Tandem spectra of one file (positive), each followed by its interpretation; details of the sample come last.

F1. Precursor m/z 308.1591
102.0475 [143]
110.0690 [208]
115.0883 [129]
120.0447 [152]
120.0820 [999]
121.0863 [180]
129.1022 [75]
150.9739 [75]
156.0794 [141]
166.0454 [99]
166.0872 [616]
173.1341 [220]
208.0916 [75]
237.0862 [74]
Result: Candidate ion formulas, none certain: C15H22N3O4+, score 0.26. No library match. Retention 83 s.

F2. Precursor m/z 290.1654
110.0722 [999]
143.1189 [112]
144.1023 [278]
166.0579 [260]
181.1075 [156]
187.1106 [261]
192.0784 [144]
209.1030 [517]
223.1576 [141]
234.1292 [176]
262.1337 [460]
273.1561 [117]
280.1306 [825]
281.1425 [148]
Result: Precursor loses C2H4 to 262.1337. By mass alone: 143.1189 C7H15N2O+. Formula: undetermined. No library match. Retention 89 s.

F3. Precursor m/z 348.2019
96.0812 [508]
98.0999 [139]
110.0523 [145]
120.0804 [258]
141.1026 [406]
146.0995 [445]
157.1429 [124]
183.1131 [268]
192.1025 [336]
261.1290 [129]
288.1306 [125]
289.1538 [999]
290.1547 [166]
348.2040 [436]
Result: By mass alone: 120.0804 C8H10N+, 96.0812 C6H10N+. Formula: undetermined. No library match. Retention 91 s.

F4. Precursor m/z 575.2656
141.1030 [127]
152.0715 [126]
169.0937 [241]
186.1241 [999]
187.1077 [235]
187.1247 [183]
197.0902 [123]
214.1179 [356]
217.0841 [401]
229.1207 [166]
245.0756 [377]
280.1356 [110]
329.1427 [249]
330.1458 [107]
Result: By mass alone: 152.0715 C8H10NO2+, 141.1030 C7H13N2O+. Formula: undetermined. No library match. Retention 95 s.

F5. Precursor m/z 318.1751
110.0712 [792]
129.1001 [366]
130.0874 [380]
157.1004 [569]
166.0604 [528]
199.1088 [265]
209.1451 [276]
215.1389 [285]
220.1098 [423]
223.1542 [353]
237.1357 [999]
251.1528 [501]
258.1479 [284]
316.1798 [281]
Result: By mass alone: 130.0874 C6H12NO2+. Formula: undetermined. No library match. Retention 97 s.

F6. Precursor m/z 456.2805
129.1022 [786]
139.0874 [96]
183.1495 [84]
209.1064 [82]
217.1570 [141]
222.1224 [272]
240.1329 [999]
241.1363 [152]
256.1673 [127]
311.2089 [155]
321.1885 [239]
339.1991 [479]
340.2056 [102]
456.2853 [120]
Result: Likely formula C21H37N5O6 ([M+H]+, ion C21H38N5O6+). (p = 0.86). Retention 102 s.
Peak formulas, by exact mass: 129.1022: C6H13N2O+ | 139.0874: C7H11N2O+ | 183.1495: C10H19N2O+ | 209.1064: C14H13N2+ | 222.1224: C11H16N3O2+ | 240.1329: C11H18N3O3+ | 456.2853: precursor
Chance of each structure: 0.16 CC(C)C(NC(=O)C(NC(=O)C(CCCCN)NC(=O)C1CCC(=O)N1)C(C)C)C(=O)O as [M+H]+ (in silico) | 0.04 CC(C)C(NC(=O)C(NC(=O)C(CCCCN)NC(=O)C(N)CCC(=O)O)C(C)C)C(=O)O as [M+H-H2O]+ (in silico) | 0.80 none of these

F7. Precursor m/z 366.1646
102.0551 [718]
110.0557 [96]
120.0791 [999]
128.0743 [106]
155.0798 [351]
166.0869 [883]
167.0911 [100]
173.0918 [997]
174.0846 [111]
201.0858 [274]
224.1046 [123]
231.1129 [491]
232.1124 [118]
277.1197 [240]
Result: [M+H]+ of C17H23N3O6; a weak lead is Glu-Ala-Phe, CC(NC(=O)C(N)CCC(=O)O)C(=O)NC(Cc1ccccc1)C(=O)O or something close to it. (p = 0.52). Retention 104 s.
Peak formulas, by exact mass: 102.0551: C4H8NO2+ | 166.0869: C9H12NO2+ | 173.0918: C7H13N2O3+ | 201.0858: C8H13N2O4+ | 231.1129: C13H15N2O2+ | 277.1197: C14H17N2O4+ (loss of C3H7NO2)
Chance of each structure for C17H23N3O6 [M+H]+: 0.19 Glu-Ala-Phe, CC(NC(=O)C(N)CCC(=O)O)C(=O)NC(Cc1ccccc1)C(=O)O | 0.09 Ala-Glu-Phe, CC(N)C(=O)NC(CCC(=O)O)C(=O)NC(Cc1ccccc1)C(=O)O | 0.72 none of these

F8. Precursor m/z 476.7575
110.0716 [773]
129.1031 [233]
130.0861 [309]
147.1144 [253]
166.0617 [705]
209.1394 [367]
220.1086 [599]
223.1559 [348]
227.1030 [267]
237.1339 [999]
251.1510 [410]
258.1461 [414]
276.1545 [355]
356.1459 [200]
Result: By mass alone: 129.1031 C6H13N2O+. Formula: undetermined. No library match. Retention 105 s.

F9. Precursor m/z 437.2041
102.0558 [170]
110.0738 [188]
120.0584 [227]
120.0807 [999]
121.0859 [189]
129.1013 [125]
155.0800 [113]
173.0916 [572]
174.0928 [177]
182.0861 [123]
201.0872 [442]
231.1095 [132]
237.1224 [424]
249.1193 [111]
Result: By mass alone: 120.0807 C8H10N+, 102.0558 C4H8NO2+. Formula: undetermined. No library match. Retention 108 s.

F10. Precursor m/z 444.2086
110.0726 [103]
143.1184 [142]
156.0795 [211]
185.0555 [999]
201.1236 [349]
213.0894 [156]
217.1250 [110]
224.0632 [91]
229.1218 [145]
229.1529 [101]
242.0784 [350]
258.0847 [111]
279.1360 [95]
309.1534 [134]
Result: Ion formula probably C23H30N3O6+. The call may need more than this one scan. (p = 0.58). Retention 109 s.
Peak formulas, by exact mass: 143.1184: C7H15N2O+ | 156.0795: C11H10N+ | 185.0555: C7H9N2O4+ | 201.1236: C9H17N2O3+ | 229.1218: C15H17O2+ | 229.1529: C11H21N2O3+
Chance of each structure for C23H29N3O6 [M+H]+: 0.28 Tyr-Tyr-Val, CC(C)C(NC(=O)C(Cc1ccc(O)cc1)NC(=O)C(N)Cc1ccc(O)cc1)C(=O)O | 0.72 none of these

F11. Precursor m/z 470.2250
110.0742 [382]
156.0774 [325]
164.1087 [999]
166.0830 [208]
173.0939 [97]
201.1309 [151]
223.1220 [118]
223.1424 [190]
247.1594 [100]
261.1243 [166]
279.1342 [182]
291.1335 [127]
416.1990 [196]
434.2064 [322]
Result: Precursor loses 2 H2O to 434.2064. Formula: undetermined. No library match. Retention 111 s.

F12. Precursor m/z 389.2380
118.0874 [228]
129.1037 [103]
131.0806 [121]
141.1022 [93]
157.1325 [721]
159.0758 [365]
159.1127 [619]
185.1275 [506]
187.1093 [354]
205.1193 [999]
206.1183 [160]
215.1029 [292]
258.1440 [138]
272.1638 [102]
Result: Ion formula probably C17H33N4O6+. (p = 0.78). Retention 117 s.
Peak formulas, by exact mass: 118.0874: C5H12NO2+ | 131.0806: C5H11N2O2+ | 141.1022: C7H13N2O+ | 157.1325: C8H17N2O+ | 159.0758: C6H11N2O3+ | 159.1127: C7H15N2O2+ | 185.1275: C9H17N2O2+ | 205.1193: C8H17N2O4+ | 206.1183: C12H16NO2+ | 215.1029: C9H15N2O4+ | 258.1440: C11H20N3O4+
Chance of each structure for C17H32N4O6 [M+H]+: 0.09 Ala-Leu-Val-Ser, CC(C)CC(NC(=O)C(C)N)C(=O)NC(C(=O)NC(CO)C(=O)O)C(C)C | 0.04 CCC(C)C(N)C(=O)NC(C)C(=O)NC(CO)C(=O)NC(C(=O)O)C(C)C (in silico) | 0.03 CCC(C)C(NC(=O)C(C)N)C(=O)NC(CO)C(=O)NC(C(=O)O)C(C)C (in silico) | 0.84 none of these

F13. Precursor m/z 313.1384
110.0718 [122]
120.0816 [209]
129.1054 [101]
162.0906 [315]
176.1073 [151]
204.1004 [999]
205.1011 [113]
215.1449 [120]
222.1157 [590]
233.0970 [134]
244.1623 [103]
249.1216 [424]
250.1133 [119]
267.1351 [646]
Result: Ion formula probably C14H21N2O6+. (p = 0.64). Retention 129 s.
Peak formulas, by exact mass: 120.0816: C8H10N+ | 162.0906: C10H12NO+ | 176.1073: C11H14NO+ | 204.1004: C12H14NO2+ | 249.1216: C13H17N2O3+ (loss of CH2O2 + H2O) | 267.1351: C13H19N2O4+ (loss of CH2O2)

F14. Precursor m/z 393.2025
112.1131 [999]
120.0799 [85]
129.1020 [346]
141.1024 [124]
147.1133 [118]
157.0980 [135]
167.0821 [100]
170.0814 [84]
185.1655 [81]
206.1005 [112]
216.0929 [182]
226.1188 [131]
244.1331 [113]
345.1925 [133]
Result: By mass alone: 112.1131 C7H14N+. Candidate ion formulas, none certain: C20H29N2O6+, score 0.09. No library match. Retention 132 s.

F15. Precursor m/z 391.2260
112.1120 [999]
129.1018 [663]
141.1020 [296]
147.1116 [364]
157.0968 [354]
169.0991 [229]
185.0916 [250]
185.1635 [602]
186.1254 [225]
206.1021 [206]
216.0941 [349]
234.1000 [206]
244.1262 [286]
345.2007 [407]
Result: By mass alone: 147.1116 C6H15N2O2+, 112.1120 C7H14N+. Formula: undetermined. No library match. Retention 133 s.

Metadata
Source given for the study: animalia
MS platform: maXis
Preparation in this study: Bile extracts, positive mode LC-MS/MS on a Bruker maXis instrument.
Material: bile
Method: positive mode LC-MS/MS, maXis
Study: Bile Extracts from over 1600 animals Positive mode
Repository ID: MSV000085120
